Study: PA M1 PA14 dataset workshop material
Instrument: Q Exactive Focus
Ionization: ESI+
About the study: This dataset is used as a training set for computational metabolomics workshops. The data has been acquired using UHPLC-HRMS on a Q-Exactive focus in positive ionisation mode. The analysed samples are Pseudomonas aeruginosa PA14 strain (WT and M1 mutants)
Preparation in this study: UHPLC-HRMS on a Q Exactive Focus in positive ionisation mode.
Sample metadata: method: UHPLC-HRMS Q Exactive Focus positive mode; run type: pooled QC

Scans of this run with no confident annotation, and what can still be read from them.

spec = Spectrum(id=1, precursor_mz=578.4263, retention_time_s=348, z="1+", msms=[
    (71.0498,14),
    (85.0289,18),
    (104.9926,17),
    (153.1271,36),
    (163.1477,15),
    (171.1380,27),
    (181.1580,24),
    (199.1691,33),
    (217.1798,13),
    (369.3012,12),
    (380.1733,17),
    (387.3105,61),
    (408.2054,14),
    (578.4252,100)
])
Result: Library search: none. No confident formula. Low-mass fragments fit 171.1380 C10H19O2+, 85.0289 C4H5O2+, 71.0498 C4H7O+.

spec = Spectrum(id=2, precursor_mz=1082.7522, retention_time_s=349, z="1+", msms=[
    (81.0703,10,"C6H9+"),
    (83.0858,16,"C6H11+"),
    (85.0288,22,"C4H5O2+"),
    (97.0648,11,"C6H9O+"),
    (107.0856,12,"C8H11+"),
    (135.1164,39,"C10H15+"),
    (153.1268,72,"C10H17O+"),
    (163.1475,43,"C12H19+"),
    (171.1373,49,"C10H19O2+"),
    (181.1580,48),
    (199.1686,54),
    (217.1794,11,"C12H25O3+"),
    (369.2980,14),
    (387.3089,100)
])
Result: C56H108NO18+; most likely C28H52O9 as [2M+NH4]+. No structure assigned. Likely class: Fatty Acyls. Another ion of the same compound would help confirm this.

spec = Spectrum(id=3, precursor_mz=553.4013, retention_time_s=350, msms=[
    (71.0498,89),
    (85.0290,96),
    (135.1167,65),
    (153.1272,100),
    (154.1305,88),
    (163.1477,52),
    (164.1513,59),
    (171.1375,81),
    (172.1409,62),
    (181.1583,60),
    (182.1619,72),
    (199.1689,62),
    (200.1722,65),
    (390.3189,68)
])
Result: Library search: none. No confident formula. Low-mass fragments fit 135.1167 C10H15+, 85.0290 C4H5O2+, 71.0498 C4H7O+.

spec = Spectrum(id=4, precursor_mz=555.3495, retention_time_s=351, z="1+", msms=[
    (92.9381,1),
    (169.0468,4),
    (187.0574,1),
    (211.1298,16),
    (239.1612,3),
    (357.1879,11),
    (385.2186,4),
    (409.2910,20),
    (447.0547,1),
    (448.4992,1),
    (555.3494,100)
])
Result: The ion is C28H52NaO9+. A better scan would help confirm this.

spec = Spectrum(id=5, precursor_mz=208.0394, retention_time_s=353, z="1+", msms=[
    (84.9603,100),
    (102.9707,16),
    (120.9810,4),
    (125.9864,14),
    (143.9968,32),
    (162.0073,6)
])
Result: Reads as calcium adduct ion (CaC7H10N3O2+).

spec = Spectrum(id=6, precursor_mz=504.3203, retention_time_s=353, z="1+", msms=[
    (57.0707,21,"C4H9+"),
    (71.0864,28,"C5H11+"),
    (73.0954,3),
    (85.1019,7,"C6H13+"),
    (89.0603,86,"C4H9O2+"),
    (133.0859,33,"C6H13O3+"),
    (177.1119,5,"C8H17O4+"),
    (193.7815,3),
    (239.1488,6,"C10H23O6+"),
    (239.8450,4),
    (279.0363,4),
    (407.3369,100,"C22H47O6+ (loss of H3NO3S)"),
    (420.0742,4),
    (424.3630,41)
])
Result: [M+NH4]+ of C22H46O9S; probably C12-alkyl-5-ethoxy-sulfate, CCCCCCCCCCCCOCCOCCOCCOCCOCCOS(=O)(=O)O or a near isomer. Likely class: Organic sulfuric acids and derivatives.
Ranked candidates for C22H46O9S [M+NH4]+: C12-alkyl-5-ethoxy-sulfate, CCCCCCCCCCCCOCCOCCOCCOCCOCCOS(=O)(=O)O 0.71 | none of these 0.29

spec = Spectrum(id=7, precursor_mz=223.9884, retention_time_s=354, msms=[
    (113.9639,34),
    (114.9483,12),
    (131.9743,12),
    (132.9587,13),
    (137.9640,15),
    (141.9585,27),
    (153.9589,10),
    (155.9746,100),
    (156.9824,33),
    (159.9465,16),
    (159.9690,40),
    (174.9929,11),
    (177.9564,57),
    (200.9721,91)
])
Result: Reads as inorganic or metal-containing ion.

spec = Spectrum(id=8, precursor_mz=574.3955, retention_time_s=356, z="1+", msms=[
    (71.0500,35,"C4H7O+"),
    (81.0706,51,"C6H9+"),
    (85.0290,39,"C4H5O2+"),
    (95.0861,64,"C7H11+"),
    (119.0856,12,"C9H11+"),
    (133.1015,9,"C10H13+"),
    (135.1168,9,"C10H15+"),
    (137.1326,100,"C10H17+"),
    (155.1429,73,"C10H19O+"),
    (161.1330,41,"C12H17+"),
    (179.1432,66,"C12H19O+"),
    (197.1541,49,"C12H21O2+"),
    (215.1641,68,"C12H23O3+"),
    (411.3120,9,"C24H43O5+")
])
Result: Best ion formula, uncertain: C30H56NO9+. Another ion of the same compound would help confirm this.
